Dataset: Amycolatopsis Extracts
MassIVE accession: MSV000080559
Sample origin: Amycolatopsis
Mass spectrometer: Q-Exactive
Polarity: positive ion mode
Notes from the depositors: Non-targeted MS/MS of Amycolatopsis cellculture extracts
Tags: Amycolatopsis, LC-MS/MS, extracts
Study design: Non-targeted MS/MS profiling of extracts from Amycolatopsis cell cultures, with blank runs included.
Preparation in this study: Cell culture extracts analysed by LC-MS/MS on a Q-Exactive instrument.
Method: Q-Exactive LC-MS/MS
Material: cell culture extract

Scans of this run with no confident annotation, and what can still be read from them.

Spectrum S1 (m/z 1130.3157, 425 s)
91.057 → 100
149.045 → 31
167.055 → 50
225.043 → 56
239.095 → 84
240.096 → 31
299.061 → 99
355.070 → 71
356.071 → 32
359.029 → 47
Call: Likely siloxane background ion. (p = 0.95)

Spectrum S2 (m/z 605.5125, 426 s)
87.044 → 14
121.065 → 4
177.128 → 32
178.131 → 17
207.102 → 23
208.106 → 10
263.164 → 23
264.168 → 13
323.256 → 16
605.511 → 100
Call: C36H70NaO5+; most likely C36H70O5 as [M+Na]+. No structure assigned. Another ion of the same compound would help confirm this. (p = 0.70).
Fragment ions: 87.044 C4H7O2+; 121.065 C8H9O+; 177.128 C12H17O+; 323.256 C18H36NaO3+; 605.511 precursor

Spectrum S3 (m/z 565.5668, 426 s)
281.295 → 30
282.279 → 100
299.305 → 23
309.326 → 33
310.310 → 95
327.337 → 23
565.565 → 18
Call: [M+H]+ of C36H72N2O2; probably N-[2-(hexadecanoylamino)ethyl]octadecanamide, CCCCCCCCCCCCCCCCCC(=O)NCCNC(=O)CCCCCCCCCCCCCCC or a near isomer. (p = 0.73).
Structure candidates for C36H72N2O2 [M+H]+, most likely first: N-[2-(hexadecanoylamino)ethyl]octadecanamide, CCCCCCCCCCCCCCCCCC(=O)NCCNC(=O)CCCCCCCCCCCCCCC (0.73); something else (0.27)
Fragment ions: 281.295 C18H37N2+; 282.279 C18H36NO+; 299.305 C18H39N2O+; 309.326 C20H41N2+; 310.310 C20H40NO+; 327.337 C20H43N2O+; 565.565 precursor

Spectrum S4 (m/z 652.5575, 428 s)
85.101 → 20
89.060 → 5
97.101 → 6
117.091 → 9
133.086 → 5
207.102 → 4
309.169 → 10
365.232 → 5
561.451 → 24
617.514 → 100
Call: By mass alone: 97.101 C7H13+, 89.060 C4H9O2+, 85.101 C6H13+. No formula scored well. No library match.

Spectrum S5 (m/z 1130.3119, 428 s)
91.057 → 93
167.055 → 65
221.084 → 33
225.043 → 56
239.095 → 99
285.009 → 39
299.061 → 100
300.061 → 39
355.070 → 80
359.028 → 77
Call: Likely siloxane background ion. (p = 0.95)

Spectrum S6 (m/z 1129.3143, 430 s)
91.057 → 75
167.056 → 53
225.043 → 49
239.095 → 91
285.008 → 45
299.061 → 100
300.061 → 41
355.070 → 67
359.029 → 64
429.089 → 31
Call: Likely siloxane background ion. (p = 0.95)

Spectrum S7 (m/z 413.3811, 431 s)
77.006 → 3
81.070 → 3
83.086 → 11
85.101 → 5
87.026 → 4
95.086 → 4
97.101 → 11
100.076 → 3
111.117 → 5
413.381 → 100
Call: Ion formula probably C26H53OS+. (p = 0.84).
Fragment ions: 77.006 C2H5OS+; 81.070 C6H9+; 83.086 C6H11+; 85.101 C6H13+; 87.026 C4H7S+; 95.086 C7H11+; 97.101 C7H13+; 111.117 C8H15+; 413.381 precursor

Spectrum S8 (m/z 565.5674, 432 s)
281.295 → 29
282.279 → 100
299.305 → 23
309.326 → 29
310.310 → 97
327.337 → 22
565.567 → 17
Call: [M+H]+ of C36H72N2O2; probably N-[2-(hexadecanoylamino)ethyl]octadecanamide, CCCCCCCCCCCCCCCCCC(=O)NCCNC(=O)CCCCCCCCCCCCCCC or a near isomer. Likely class: Fatty Acyls. (p = 0.73).
Structure candidates for C36H72N2O2 [M+H]+, most likely first: N-[2-(hexadecanoylamino)ethyl]octadecanamide, CCCCCCCCCCCCCCCCCC(=O)NCCNC(=O)CCCCCCCCCCCCCCC (0.73); something else (0.27)
Fragment ions: 281.295 C18H37N2+; 282.279 C18H36NO+; 299.305 C18H39N2O+; 309.326 C20H41N2+; 310.310 C20H40NO+; 327.337 C20H43N2O+; 565.567 precursor

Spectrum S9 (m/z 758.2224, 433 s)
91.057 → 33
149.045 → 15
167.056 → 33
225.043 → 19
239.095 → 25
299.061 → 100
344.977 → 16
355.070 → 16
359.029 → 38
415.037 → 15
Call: Likely siloxane background ion. (p = 0.95)

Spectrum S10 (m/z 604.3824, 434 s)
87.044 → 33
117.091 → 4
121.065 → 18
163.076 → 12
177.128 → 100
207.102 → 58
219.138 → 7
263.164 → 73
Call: [M+NH4]+ of C34H50O8, probably Cc1cc(CCC(=O)OCCOCCOCCOC(=O)CCc2cc(C)c(O)c(C(C)(C)C)c2)cc(C(C)(C)C)c1O. (p = 0.84).
Structure candidates for C34H50O8 [M+NH4]+, most likely first: Cc1cc(CCC(=O)OCCOCCOCCOC(=O)CCc2cc(C)c(O)c(C(C)(C)C)c2)cc(C(C)(C)C)c1O (0.84); something else (0.16)
Fragment ions: 87.044 C4H7O2+; 117.091 C6H13O2+; 121.065 C8H9O+; 163.076 C10H11O2+; 177.128 C12H17O+ from *Cc1cc(C)c(O)c(C(C)(C)C)c1; 207.102 C12H15O3+; 219.138 C14H19O2+ from *C(=O)CCc1cc(C)c(O)c(C(C)(C)C)c1; 263.164 C16H23O3+ from *CCOC(=O)CCc1cc(C)c(O)c(C(C)(C)C)c1

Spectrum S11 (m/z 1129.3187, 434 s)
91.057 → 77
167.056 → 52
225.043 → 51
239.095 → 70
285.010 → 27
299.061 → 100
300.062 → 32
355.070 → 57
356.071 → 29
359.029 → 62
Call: Likely siloxane background ion. (p = 0.95)

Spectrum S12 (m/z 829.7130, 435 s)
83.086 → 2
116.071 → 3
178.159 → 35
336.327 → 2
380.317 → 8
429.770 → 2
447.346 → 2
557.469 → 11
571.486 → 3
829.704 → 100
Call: By mass alone: 116.071 C5H10NO2+, 83.086 C6H11+. No formula scored well. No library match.

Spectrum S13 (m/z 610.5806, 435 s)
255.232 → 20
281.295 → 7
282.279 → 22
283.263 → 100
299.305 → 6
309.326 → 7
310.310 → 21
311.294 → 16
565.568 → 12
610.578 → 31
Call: Ion formula probably C38H76NO4+. (p = 0.82).
Structure candidates for C38H76NO4 [M]+, most likely first: bis(2-hexadecanoyloxyethyl)-dimethylazanium, CCCCCCCCCCCCCCCC(=O)OCC[N+](C)(C)CCOC(=O)CCCCCCCCCCCCCCC (0.36); something else (0.64)
Fragment ions: 255.232 C16H31O2+; 282.279 C18H36NO+; 283.263 C18H35O2+; 310.310 C20H40NO+; 311.294 C20H39O2+; 610.578 precursor

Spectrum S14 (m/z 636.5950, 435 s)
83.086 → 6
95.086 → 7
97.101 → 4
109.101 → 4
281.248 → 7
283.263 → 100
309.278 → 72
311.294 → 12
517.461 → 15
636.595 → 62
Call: C40H78NO4+; most likely C40H78NO4 as [M]+. No structure assigned. This scan alone may not settle the call. (p = 0.78).
Structure candidates for C40H78NO4 [M]+, most likely first: CCCCCCCCC=CCCCCCCCC(=O)OCC[N+](C)(C)CCOC(=O)CCCCCCCCCCCCCCC (in silico) (0.15); something else (0.85)
Fragment ions: 83.086 C6H11+; 95.086 C7H11+; 97.101 C7H13+; 281.248 C18H33O2+; 283.263 C18H35O2+; 309.278 C20H37O2+; 311.294 C20H39O2+; 636.595 precursor

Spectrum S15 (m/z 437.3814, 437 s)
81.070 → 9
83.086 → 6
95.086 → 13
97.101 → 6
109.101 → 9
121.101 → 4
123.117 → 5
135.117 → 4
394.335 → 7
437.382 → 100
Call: By mass alone: 135.117 C10H15+, 123.117 C9H15+, 121.101 C9H13+, 109.101 C8H13+, 97.101 C7H13+, 95.086 C7H11+, 83.086 C6H11+, 81.070 C6H9+. Ranked ion formulas (unconfirmed): C28H53OS+, score 0.33. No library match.

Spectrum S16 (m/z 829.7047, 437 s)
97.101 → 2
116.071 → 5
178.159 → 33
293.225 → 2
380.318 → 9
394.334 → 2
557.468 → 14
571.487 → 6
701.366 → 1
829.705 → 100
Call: By mass alone: 116.071 C5H10NO2+, 97.101 C7H13+. No formula scored well. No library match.

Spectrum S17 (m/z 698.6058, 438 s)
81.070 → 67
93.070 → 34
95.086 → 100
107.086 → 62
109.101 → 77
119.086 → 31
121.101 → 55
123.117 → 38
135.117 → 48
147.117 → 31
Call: C45H80NO4+; most likely C45H76O4 as [M+NH4]+. No structure assigned. (p = 0.74).
Fragment ions: 81.070 C6H9+; 93.070 C7H9+; 95.086 C7H11+; 107.086 C8H11+; 109.101 C8H13+; 119.086 C9H11+; 121.101 C9H13+; 123.117 C9H15+; 135.117 C10H15+; 147.117 C11H15+

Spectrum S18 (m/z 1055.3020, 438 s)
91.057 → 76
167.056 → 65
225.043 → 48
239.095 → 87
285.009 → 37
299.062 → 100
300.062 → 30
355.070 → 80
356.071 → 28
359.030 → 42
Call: Likely siloxane background ion. (p = 0.95)

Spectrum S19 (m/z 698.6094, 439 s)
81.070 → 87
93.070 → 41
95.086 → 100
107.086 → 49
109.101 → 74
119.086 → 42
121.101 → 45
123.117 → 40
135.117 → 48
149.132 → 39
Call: C45H80NO4+; most likely C45H76O4 as [M+NH4]+. No structure assigned. (p = 0.88).
Fragment ions: 81.070 C6H9+; 93.070 C7H9+; 95.086 C7H11+; 107.086 C8H11+; 109.101 C8H13+; 119.086 C9H11+; 121.101 C9H13+; 123.117 C9H15+; 135.117 C10H15+; 149.132 C11H17+

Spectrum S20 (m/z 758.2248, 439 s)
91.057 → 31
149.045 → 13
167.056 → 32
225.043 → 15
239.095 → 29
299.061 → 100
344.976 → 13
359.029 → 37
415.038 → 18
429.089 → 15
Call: Likely siloxane background ion. (p = 0.95)

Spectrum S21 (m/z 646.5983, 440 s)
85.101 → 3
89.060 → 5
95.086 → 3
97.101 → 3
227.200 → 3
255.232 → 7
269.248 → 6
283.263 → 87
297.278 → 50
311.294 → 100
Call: Ranked ion formulas (unconfirmed): C38H80NO6+, score 0.79. The first would be C38H76O6 as [M+NH4]+. Assuming C38H80NO6+: main product ions: 311.294 C20H39O2+, 297.278 C19H37O2+, 283.263 C18H35O2+, 269.248 C17H33O2+, 255.232 C16H31O2+. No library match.

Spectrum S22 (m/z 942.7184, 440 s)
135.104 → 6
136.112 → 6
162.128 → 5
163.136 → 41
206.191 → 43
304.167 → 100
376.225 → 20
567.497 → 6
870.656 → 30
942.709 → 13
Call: By mass alone: 162.128 C11H16N+, 136.112 C9H14N+. No formula scored well. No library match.

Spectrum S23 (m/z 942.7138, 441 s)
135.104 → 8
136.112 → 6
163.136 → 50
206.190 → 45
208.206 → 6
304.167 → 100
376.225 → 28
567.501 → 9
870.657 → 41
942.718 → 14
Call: By mass alone: 136.112 C9H14N+. No formula scored well. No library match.

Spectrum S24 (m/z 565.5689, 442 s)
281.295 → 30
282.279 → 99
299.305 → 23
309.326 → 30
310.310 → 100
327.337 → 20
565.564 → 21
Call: [M+H]+ of C36H72N2O2; probably N-[2-(hexadecanoylamino)ethyl]octadecanamide, CCCCCCCCCCCCCCCCCC(=O)NCCNC(=O)CCCCCCCCCCCCCCC or a near isomer. (p = 0.73).
Structure candidates for C36H72N2O2 [M+H]+, most likely first: N-[2-(hexadecanoylamino)ethyl]octadecanamide, CCCCCCCCCCCCCCCCCC(=O)NCCNC(=O)CCCCCCCCCCCCCCC (0.73); something else (0.27)
Fragment ions: 281.295 C18H37N2+; 282.279 C18H36NO+; 299.305 C18H39N2O+; 309.326 C20H41N2+; 310.310 C20H40NO+; 327.337 C20H43N2O+; 565.564 precursor

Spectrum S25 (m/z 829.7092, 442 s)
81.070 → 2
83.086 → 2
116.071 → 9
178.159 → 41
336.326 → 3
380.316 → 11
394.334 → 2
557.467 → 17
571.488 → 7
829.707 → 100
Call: By mass alone: 116.071 C5H10NO2+, 81.070 C6H9+. No formula scored well. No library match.

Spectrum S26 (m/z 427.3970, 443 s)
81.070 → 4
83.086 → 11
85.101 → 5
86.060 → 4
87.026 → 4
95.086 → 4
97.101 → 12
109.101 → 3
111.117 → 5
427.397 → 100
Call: Ion formula probably C27H55OS+. (p = 0.55).
Fragment ions: 81.070 C6H9+; 83.086 C6H11+; 85.101 C6H13+; 87.026 C4H7S+; 95.086 C7H11+; 97.101 C7H13+; 109.101 C8H13+; 111.117 C8H15+; 427.397 precursor

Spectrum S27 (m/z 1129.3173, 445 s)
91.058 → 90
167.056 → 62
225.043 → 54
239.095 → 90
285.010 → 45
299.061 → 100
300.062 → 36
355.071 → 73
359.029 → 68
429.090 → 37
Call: Likely siloxane background ion. (p = 0.95)

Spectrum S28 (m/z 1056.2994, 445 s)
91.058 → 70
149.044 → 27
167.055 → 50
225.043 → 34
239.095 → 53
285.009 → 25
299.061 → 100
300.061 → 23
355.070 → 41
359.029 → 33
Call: Likely siloxane background ion. (p = 0.95)

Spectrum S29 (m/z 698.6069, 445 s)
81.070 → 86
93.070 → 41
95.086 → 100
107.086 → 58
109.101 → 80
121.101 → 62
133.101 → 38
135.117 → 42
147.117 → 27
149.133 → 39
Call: C45H80NO4+; most likely C45H76O4 as [M+NH4]+. No structure assigned. (p = 0.88).
Fragment ions: 81.070 C6H9+; 93.070 C7H9+; 95.086 C7H11+; 107.086 C8H11+; 109.101 C8H13+; 121.101 C9H13+; 133.101 C10H13+; 135.117 C10H15+; 147.117 C11H15+; 149.133 C11H17+

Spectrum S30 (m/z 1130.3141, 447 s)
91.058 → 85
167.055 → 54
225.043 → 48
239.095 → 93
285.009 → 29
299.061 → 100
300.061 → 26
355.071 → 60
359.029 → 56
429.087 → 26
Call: Likely siloxane background ion. (p = 0.95)
